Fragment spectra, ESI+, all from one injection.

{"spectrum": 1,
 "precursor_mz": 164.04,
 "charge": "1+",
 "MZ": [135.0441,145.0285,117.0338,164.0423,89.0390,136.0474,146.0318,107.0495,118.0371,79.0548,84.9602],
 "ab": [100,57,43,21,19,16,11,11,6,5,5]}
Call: Small ions: 89.0390 C7H5+. Formula: undetermined. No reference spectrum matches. RT 1.8 min.

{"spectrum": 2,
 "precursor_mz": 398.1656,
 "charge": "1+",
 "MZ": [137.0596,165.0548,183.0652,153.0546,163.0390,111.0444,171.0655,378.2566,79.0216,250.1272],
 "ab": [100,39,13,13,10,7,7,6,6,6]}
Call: Small ions: 171.0655 C8H11O4+, 153.0546 C8H9O3+, 111.0444 C6H7O2+. Formula: undetermined. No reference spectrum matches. RT 1.2 min.

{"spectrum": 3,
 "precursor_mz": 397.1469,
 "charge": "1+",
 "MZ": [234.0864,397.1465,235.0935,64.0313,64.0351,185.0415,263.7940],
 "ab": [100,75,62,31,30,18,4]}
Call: Formula: undetermined. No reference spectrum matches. RT 1.4 min.

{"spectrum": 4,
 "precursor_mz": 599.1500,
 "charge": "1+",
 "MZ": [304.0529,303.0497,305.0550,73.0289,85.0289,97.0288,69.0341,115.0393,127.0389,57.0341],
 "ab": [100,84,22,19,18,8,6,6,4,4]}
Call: Small ions: 115.0393 C5H7O3+, 97.0288 C5H5O2+, 85.0289 C4H5O2+, 73.0289 C3H5O2+, 69.0341 C4H5O+. Formula: undetermined. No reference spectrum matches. RT 1.8 min.

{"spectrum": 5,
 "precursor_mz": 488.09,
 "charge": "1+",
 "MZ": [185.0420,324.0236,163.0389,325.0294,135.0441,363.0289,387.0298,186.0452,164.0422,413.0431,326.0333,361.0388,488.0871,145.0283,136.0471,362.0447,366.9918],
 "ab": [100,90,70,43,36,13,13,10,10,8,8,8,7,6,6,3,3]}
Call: [M+Na]+ of C21H20O12; a weak lead is Hyperoside, O=c1c(OC2OC(CO)C(O)C(O)C2O)c(-c2ccc(O)c(O)c2)oc2cc(O)cc(O)c12 or something close to it. The selected precursor is its M+1 isotope peak. RT 1.9 min.

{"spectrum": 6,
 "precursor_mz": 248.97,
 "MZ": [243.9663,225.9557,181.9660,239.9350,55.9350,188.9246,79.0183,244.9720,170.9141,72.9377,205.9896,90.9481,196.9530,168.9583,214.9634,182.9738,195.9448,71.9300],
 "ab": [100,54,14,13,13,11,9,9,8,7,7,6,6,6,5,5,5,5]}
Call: Likely inorganic or metal-containing ion. RT 1.0 min.

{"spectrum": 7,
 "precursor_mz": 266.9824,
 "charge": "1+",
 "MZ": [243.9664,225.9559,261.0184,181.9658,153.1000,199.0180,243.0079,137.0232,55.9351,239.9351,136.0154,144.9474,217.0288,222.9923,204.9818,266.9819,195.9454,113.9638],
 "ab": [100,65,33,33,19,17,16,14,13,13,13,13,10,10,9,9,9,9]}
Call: Likely inorganic or metal-containing ion. RT 1.0 min.

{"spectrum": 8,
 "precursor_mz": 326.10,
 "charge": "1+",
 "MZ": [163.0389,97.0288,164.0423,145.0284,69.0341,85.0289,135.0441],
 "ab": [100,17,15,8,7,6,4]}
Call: Small ions: 97.0288 C5H5O2+, 85.0289 C4H5O2+, 69.0341 C4H5O+. Formula: undetermined. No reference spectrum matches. RT 1.8 min.

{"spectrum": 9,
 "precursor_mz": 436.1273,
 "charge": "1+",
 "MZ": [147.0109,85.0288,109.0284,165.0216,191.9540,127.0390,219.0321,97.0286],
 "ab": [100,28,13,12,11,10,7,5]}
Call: Small ions: 127.0390 C6H7O3+, 109.0284 C6H5O2+, 85.0288 C4H5O2+. Formula: undetermined. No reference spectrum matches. RT 1.4 min.

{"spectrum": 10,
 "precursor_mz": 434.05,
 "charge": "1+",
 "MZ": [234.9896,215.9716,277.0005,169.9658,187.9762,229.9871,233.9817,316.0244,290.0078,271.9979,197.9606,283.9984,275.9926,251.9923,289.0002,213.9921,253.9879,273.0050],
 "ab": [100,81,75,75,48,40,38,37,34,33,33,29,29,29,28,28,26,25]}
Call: Formula: undetermined. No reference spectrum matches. RT 1.0 min.

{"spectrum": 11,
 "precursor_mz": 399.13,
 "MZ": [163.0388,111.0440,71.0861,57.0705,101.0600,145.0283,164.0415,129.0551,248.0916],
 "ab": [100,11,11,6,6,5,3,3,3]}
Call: Small ions: 111.0440 C6H7O2+, 101.0600 C5H9O2+, 71.0861 C5H11+, 57.0705 C4H9+. Formula: undetermined. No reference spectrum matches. RT 1.3 min.

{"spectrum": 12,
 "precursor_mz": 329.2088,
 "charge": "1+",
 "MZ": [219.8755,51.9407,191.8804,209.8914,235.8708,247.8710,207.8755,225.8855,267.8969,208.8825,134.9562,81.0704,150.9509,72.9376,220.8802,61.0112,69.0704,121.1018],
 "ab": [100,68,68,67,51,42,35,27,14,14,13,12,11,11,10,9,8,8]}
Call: Small ions: 81.0704 C6H9+, 69.0704 C5H9+. Formula: undetermined. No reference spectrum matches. RT 0.8 min.

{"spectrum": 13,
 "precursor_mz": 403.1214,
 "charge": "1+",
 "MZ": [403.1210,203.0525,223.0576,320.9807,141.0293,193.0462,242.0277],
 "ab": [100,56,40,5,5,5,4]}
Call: Small ions: 141.0293 C5H5N2O3+. Formula: undetermined. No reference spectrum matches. RT 1.2 min.

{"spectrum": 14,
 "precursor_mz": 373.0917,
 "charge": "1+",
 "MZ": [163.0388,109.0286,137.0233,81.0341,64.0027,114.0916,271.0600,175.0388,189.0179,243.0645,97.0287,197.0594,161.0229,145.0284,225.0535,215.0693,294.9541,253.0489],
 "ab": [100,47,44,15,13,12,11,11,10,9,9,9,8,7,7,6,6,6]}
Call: Small ions: 114.0916 C6H12NO+, 109.0286 C6H5O2+, 97.0287 C5H5O2+, 81.0341 C5H5O+. Formula: undetermined. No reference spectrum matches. RT 2.5 min.

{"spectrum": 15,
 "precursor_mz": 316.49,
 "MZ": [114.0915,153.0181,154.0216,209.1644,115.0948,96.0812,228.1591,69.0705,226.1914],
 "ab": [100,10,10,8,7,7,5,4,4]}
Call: Small ions: 114.0915 C6H12NO+, 96.0812 C6H10N+. Formula: undetermined. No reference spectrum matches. RT 2.5 min.

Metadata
Sample origin: Euphorbiaceae
Acquired on: Q-Exactive Plus
Preparation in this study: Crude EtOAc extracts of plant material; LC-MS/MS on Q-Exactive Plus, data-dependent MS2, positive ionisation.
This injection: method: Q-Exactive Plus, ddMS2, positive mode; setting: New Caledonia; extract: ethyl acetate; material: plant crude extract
Study: New Caledonian Euphorbiaceae part2
